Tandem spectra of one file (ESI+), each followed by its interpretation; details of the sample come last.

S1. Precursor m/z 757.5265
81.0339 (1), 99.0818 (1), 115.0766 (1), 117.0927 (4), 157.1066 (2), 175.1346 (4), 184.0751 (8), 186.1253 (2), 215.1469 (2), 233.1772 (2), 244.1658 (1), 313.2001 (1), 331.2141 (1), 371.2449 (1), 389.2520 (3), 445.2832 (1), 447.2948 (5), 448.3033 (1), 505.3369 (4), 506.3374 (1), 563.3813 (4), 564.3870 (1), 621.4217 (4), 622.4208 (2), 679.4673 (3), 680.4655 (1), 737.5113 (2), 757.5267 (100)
Ion formula probably C42H75N2NaO6P+. Another ion of the same compound would help confirm this. Elutes at 9.4 min.
Assigned peaks: 81.0339 = C5H5O+ | 99.0818 = C6H11O+ | 115.0766 = C6H11O2+ | 117.0927 = C6H13O2+ | 186.1253 = C11H17NNa+ | 244.1658 = C14H23NNaO+ | 757.5267 = C42H75N2NaO6P+ precursor

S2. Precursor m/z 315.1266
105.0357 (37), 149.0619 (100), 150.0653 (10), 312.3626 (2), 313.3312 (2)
[M+H]+ of C18H18O5; probably Diethylene glycol dibenzoate, O=C(OCCOCCOC(=O)c1ccccc1)c1ccccc1 or a near isomer. Elutes at 9.0 min.
Ranked candidates for C18H18O5 [M+H]+: Diethylene glycol dibenzoate, O=C(OCCOCCOC(=O)c1ccccc1)c1ccccc1 0.45 | other 0.55
Assigned peaks: 105.0357 = C7H5O+ | 149.0619 = C9H9O2+

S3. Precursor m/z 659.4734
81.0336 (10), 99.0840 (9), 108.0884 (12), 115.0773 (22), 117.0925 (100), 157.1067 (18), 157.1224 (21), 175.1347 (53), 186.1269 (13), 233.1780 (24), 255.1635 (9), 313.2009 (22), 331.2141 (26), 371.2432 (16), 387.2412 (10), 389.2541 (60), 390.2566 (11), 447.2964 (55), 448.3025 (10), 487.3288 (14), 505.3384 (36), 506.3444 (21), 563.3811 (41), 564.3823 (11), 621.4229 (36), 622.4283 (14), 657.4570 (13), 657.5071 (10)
Tentative formulas, best first: C36H67O10+ 0.32. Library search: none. Elutes at 8.8 min.

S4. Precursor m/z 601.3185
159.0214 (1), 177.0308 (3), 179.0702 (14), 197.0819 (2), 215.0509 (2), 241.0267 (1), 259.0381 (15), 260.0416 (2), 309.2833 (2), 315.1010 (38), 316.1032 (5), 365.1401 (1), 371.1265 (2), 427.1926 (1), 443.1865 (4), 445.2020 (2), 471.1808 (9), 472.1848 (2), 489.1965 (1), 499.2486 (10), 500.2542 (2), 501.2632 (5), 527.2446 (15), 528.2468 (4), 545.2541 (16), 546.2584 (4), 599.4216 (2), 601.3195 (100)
C28H51NaO10P+; most likely C28H51O10P as [M+Na]+. No structure assigned. This scan alone may not settle the call. Elutes at 8.2 min.
Assigned peaks: 197.0819 = C10H13O4+ | 309.2833 = C20H37O2+ | 371.1265 = C15H25NaO7P+ | 471.1808 = C20H33NaO9P+ | 527.2446 = C24H41NaO9P+ | 545.2541 = C24H43NaO10P+ | 601.3195 = C28H51NaO10P+ precursor

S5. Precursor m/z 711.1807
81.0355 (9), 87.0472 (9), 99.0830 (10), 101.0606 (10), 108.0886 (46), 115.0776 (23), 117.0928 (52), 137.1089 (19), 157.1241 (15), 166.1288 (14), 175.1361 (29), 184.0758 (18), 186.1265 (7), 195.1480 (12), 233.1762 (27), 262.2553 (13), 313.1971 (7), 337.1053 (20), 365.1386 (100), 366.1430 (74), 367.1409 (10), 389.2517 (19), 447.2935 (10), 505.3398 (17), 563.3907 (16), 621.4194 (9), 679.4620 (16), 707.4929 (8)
Low-mass fragments fit 137.1089 C8H13N2+, 115.0776 C6H11O2+, 81.0355 C5H5O+. No formula scored well. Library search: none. Elutes at 9.5 min.

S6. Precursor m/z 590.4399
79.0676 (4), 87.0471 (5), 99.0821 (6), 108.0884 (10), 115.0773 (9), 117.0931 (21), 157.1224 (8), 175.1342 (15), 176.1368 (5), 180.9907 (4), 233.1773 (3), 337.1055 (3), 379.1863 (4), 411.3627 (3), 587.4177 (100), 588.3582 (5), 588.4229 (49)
Low-mass fragments fit 117.0931 C6H13O2+, 115.0773 C6H11O2+. No formula scored well. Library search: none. Elutes at 8.4 min.

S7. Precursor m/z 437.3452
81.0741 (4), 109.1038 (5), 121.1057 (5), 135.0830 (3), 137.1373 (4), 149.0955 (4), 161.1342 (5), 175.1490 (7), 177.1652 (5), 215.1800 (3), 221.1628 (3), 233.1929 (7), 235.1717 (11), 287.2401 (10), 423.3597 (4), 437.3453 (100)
Ion formula C30H45O2+; adduct and structure open. Class: Prenol lipids. This scan alone may not settle the call. Elutes at 8.9 min.
Ranked candidates for C30H44O2 [M+H]+: CC1CCC2(C)CCC3(C)C(=CC(=O)C4C5(C)C=CC(=O)C(C)(C)C5CCC43C)C2C1C (in silico) 0.09 | CC1(C)CCC2(C)CCC3(C)C(=CC(=O)C4C5(C)C=CC(=O)C(C)(C)C5CCC43C)C2C1 (in silico) 0.07 | other 0.84
Assigned peaks: 149.0955 = C10H13O+ | 161.1342 = C12H17+ | 175.1490 = C13H19+ | 177.1652 = C13H21+ | 215.1800 = C16H23+ | 233.1929 = C16H25O+ | 235.1717 = C15H23O2+ | 287.2401 = C20H31O+ | 437.3453 = C30H45O2+ precursor

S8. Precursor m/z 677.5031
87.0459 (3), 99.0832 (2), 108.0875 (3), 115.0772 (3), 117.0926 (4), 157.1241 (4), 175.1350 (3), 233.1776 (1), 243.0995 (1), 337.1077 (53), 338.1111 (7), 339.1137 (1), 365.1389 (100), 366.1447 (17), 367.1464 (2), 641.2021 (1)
Ion formula probably C37H70N2NaO7+. This scan alone may not settle the call. Elutes at 9.1 min.

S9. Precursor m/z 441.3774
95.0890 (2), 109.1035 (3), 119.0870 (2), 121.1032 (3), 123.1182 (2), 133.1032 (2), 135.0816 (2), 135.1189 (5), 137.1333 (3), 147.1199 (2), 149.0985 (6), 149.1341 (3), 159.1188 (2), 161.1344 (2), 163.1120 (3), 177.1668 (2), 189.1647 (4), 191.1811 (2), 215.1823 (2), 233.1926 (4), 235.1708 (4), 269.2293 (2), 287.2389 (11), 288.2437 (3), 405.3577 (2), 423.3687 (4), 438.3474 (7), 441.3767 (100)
Ion formula probably C30H49O2+. This scan alone may not settle the call. Elutes at 8.9 min.
Ranked candidates for C30H48O2 [M+H]+: 11-oxo-alpha-amyrin, CC1CCC2(C)CCC3(C)C(=CC(=O)C4C5(C)CCC(O)C(C)(C)C5CCC43C)C2C1C 0.11 | 11-oxo-beta-amyrin, CC1(C)CCC2(C)CCC3(C)C(=CC(=O)C4C5(C)CCC(O)C(C)(C)C5CCC43C)C2C1 0.09 | other 0.80
Assigned peaks: 109.1035 = C8H13+ | 119.0870 = C9H11+ | 121.1032 = C9H13+ | 123.1182 = C9H15+ | 133.1032 = C10H13+ | 135.0816 = C9H11O+ | 135.1189 = C10H15+ | 137.1333 = C10H17+ | 149.0985 = C10H13O+ | 149.1341 = C11H17+ | 159.1188 = C12H15+ | 161.1344 = C12H17+ | 163.1120 = C11H15O+ | 189.1647 = C14H21+ | 191.1811 = C14H23+ | 215.1823 = C16H23+ | 233.1926 = C16H25O+ | 235.1708 = C15H23O2+ | 269.2293 = C20H29+ | 287.2389 = C20H31O+ | 405.3577 = C30H45+ | 423.3687 = C30H47O+ | 441.3767 = C30H49O2+ precursor

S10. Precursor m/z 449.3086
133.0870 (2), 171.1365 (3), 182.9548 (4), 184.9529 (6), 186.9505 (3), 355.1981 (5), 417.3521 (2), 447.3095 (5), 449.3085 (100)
Ion formula C28H42NaO3+; adduct and structure open. Another ion of the same compound would help confirm this. Elutes at 8.1 min.

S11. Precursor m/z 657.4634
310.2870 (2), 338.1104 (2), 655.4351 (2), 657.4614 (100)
Ion formula probably C34H66NaO10+. This scan alone may not settle the call. Elutes at 8.5 min.

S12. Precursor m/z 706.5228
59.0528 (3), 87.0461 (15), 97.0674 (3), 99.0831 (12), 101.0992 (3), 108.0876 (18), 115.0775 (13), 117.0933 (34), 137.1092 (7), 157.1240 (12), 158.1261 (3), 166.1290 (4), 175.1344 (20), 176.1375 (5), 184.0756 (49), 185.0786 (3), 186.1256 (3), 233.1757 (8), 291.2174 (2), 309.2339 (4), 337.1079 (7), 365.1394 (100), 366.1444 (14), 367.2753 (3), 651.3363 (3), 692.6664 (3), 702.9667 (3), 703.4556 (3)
Low-mass fragments fit 137.1092 C8H13N2+, 117.0933 C6H13O2+, 115.0775 C6H11O2+, 87.0461 C4H7O2+. No formula scored well. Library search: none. Elutes at 9.3 min.

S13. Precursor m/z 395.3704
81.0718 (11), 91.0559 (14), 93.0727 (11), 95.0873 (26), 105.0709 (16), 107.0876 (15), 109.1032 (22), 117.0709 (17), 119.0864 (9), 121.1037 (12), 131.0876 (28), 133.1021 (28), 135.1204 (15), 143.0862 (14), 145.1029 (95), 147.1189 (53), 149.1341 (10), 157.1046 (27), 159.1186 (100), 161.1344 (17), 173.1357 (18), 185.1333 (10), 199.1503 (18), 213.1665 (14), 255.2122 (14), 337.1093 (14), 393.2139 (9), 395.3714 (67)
C29H47+; most likely C29H50O2 as [M+H-2H2O]+. No structure assigned. Class: Steroids and steroid derivatives. Elutes at 9.3 min.
Assigned peaks: 81.0718 = C6H9+ | 91.0559 = C7H7+ | 95.0873 = C7H11+ | 105.0709 = C8H9+ | 107.0876 = C8H11+ | 109.1032 = C8H13+ | 117.0709 = C9H9+ | 119.0864 = C9H11+ | 131.0876 = C10H11+ | 133.1021 = C10H13+ | 143.0862 = C11H11+ | 145.1029 = C11H13+ | 147.1189 = C11H15+ | 149.1341 = C11H17+ | 159.1186 = C12H15+ | 161.1344 = C12H17+ | 185.1333 = C14H17+ | 199.1503 = C15H19+ | 213.1665 = C16H21+ | 255.2122 = C19H27+ | 395.3714 = C29H47+ precursor

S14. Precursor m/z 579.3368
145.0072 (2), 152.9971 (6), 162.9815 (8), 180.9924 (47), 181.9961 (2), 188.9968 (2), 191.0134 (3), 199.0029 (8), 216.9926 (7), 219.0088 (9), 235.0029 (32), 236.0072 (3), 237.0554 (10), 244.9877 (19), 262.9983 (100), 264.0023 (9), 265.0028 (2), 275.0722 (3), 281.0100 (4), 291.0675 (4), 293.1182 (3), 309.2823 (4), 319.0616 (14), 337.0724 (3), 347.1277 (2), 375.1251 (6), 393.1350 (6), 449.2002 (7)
Ion formula probably C28H52O10P+. This scan alone may not settle the call. Elutes at 8.3 min.

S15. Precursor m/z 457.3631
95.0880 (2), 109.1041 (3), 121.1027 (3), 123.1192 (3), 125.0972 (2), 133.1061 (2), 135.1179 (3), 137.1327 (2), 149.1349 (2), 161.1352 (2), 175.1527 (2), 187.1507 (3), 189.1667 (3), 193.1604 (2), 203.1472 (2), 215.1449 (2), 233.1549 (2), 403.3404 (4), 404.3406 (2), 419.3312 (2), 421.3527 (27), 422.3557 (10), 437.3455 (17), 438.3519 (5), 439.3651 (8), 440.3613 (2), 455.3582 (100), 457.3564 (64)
Ion formula probably C30H47O3+. The selected precursor is its M+2 isotope peak. Elutes at 8.1 min.

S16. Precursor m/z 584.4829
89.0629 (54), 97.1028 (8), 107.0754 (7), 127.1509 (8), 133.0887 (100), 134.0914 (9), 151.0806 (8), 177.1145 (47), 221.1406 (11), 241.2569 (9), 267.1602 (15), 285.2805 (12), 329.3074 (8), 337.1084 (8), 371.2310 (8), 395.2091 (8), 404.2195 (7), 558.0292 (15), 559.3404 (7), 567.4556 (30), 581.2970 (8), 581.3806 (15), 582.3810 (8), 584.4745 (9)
Precursor loses NH3 to 567.4556. Low-mass fragments fit 97.1028 C7H13+. No formula scored well. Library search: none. Elutes at 8.1 min.

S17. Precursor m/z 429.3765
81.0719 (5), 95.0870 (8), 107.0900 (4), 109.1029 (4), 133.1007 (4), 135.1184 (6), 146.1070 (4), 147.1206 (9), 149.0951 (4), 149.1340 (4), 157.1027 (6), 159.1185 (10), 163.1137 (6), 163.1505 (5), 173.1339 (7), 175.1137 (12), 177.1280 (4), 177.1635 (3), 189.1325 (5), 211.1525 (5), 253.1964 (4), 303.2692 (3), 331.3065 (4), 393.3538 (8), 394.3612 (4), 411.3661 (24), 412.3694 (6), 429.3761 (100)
Tentatively CCC(CCC(C)C1CCC2C3C(=O)C=C4CC(O)CCC4(C)C3CCC12C)C(C)C or a related isomer (C29H48O2, [M+H]+). Elutes at 9.4 min.
Ranked candidates for C29H48O2 [M+H]+: CCC(CCC(C)C1CCC2C3C(=O)C=C4CC(O)CCC4(C)C3CCC12C)C(C)C 0.35 | CCC(CCC(C)C1CCC2C3C(C=O)=C4CC(O)CCC4(C)C3CCC12C)C(C)C 0.07 | Stigmastane-3,6-dione, CCC(CCC(C)C1CCC2C3CC(=O)C4CC(=O)CCC4(C)C3CCC12C)C(C)C 0.05 | other 0.53
Assigned peaks: 81.0719 = C6H9+ | 95.0870 = C7H11+ | 109.1029 = C8H13+ | 133.1007 = C10H13+ | 135.1184 = C10H15+ | 149.0951 = C10H13O+ | 149.1340 = C11H17+ | 157.1027 = C12H13+ | 159.1185 = C12H15+ | 163.1137 = C11H15O+ | 163.1505 = C12H19+ | 173.1339 = C13H17+ | 175.1137 = C12H15O+ | 177.1280 = C12H17O+ | 177.1635 = C13H21+ | 303.2692 = C21H35O+ | 393.3538 = C29H45+ | 411.3661 = C29H47O+ | 429.3761 = C29H49O2+ precursor

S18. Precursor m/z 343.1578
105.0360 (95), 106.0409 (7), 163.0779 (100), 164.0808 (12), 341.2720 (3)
Ion formula probably C20H23O5+. This scan alone may not settle the call. Much of the strong signal is not assigned to this ion. Elutes at 8.1 min.

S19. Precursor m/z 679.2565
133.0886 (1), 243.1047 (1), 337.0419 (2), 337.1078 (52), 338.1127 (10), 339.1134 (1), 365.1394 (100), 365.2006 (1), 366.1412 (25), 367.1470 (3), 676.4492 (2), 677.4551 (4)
Tentative formulas, best first: C31H44NaO15+ 0.13. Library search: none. Elutes at 8.6 min.

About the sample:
Source: Homo sapiens
MS platform: maXis
Preparation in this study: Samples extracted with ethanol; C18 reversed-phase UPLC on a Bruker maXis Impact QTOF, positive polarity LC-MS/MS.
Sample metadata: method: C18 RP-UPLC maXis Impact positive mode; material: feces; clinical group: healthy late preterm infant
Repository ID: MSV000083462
